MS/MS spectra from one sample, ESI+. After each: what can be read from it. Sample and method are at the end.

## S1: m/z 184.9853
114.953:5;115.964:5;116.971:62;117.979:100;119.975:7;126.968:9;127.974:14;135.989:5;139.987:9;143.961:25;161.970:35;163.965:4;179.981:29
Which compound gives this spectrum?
Reads as inorganic or metal-containing ion. Retention 615 s.

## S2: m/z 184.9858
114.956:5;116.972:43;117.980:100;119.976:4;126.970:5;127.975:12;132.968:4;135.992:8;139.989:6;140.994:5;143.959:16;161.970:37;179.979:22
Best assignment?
Reads as inorganic or metal-containing ion. Retention 616 s.

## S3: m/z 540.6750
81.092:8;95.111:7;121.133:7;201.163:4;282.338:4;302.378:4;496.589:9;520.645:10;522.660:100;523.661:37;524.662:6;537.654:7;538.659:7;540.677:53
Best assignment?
Reads as inorganic or metal-containing ion. Retention 552 s.

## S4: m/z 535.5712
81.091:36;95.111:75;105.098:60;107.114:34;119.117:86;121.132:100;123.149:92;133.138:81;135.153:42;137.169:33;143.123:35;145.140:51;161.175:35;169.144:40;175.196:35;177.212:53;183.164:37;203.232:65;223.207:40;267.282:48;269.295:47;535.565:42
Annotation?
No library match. Formula: undetermined. Small ions: 161.175 C7H21N4+, 119.117 C5H15N2O+. Retention 562 s.

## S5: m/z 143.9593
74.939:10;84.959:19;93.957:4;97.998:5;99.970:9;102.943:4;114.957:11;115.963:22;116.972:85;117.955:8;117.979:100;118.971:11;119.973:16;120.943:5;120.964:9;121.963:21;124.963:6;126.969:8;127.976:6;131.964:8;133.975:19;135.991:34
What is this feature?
Reads as inorganic or metal-containing ion. Retention 617 s.

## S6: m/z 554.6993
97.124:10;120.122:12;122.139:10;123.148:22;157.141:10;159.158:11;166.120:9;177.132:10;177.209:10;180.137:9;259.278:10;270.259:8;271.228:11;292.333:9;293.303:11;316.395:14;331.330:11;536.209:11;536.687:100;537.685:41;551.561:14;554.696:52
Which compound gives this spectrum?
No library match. Formula: undetermined. Precursor loses H2O to 536.687. Retention 572 s.

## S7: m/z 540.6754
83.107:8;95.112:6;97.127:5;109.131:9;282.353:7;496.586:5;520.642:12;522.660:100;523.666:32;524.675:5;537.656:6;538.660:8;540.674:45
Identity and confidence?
Reads as inorganic or metal-containing ion. Retention 551 s.

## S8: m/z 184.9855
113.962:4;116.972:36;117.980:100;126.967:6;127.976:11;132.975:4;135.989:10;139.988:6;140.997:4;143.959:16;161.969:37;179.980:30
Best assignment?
Reads as inorganic or metal-containing ion. Retention 620 s.

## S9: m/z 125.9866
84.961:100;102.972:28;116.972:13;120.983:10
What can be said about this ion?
Reads as inorganic or metal-containing ion. Retention 621 s.

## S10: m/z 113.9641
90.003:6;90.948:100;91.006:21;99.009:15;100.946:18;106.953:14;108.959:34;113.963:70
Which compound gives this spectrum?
Reads as iron adduct ion (FeC2H4NO+). Retention 621 s.

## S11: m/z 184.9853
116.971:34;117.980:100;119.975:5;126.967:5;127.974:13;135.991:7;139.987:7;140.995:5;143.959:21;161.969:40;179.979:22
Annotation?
Reads as inorganic or metal-containing ion. Retention 618 s.

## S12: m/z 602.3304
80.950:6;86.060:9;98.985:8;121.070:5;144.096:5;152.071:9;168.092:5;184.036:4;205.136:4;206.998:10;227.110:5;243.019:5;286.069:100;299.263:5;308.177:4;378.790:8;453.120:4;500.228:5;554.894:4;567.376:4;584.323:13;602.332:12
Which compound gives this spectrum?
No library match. Formula: undetermined. Precursor loses H2O to 584.323. Small ions: 86.060 C4H8NO+. Retention 607 s.

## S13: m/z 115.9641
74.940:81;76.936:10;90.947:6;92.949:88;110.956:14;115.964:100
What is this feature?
Reads as inorganic or metal-containing ion. Retention 615 s.

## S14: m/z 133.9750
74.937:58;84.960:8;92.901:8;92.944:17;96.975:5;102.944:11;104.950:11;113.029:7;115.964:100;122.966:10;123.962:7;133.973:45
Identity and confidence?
Reads as inorganic or metal-containing ion. Retention 616 s.

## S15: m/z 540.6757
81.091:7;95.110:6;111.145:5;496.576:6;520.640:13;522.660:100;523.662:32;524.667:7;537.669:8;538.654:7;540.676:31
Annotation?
Reads as inorganic or metal-containing ion. Retention 550 s.

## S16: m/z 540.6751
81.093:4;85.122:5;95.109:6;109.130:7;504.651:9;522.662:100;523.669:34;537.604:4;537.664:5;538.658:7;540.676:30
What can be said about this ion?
Reads as inorganic or metal-containing ion. Retention 551 s.

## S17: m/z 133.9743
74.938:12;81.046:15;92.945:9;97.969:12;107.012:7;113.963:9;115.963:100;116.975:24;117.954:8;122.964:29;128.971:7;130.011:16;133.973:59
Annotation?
Reads as inorganic or metal-containing ion. A better scan would help confirm this. Retention 619 s.

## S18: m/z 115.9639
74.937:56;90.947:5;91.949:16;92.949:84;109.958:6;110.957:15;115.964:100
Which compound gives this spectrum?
Reads as inorganic or metal-containing ion. Retention 620 s.

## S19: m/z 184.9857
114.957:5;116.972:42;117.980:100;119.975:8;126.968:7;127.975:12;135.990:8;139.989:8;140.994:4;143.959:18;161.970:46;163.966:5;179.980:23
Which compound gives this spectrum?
Reads as inorganic or metal-containing ion. Retention 617 s.

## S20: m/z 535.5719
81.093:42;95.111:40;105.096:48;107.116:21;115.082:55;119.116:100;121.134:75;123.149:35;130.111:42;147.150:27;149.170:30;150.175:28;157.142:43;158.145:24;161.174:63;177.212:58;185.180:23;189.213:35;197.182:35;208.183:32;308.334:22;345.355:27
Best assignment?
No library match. Formula: undetermined. Small ions: 147.150 C7H19N2O+. Retention 563 s.

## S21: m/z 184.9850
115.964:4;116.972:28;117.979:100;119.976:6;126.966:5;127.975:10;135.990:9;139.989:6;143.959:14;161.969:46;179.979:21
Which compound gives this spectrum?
Reads as inorganic or metal-containing ion. Retention 619 s.

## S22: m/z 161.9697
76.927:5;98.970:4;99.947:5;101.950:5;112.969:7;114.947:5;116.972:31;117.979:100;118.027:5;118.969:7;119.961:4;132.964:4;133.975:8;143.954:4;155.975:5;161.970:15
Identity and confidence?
Reads as inorganic or metal-containing ion. Retention 617 s.

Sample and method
Species: Homo sapiens
Instrument: maXis
Study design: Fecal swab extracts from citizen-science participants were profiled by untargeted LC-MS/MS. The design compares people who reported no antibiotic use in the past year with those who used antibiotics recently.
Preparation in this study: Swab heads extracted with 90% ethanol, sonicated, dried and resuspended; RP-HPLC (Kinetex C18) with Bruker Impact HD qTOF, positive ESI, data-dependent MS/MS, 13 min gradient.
Extract: 90% ethanol
Method: RP C18 LC-MS/MS positive, maXis qTOF
Material: feces (swab extract)
Data set: AMG 500 antibiotics 09222016
Repository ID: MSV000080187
